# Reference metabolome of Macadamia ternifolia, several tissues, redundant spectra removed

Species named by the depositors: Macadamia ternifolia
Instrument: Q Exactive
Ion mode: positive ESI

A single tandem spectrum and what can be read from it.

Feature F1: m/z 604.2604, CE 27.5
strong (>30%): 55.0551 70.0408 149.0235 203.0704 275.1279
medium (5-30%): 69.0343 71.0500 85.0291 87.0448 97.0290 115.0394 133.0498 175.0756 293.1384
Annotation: Tentative composition C27H42NO14+. Estimated probability 0.57.
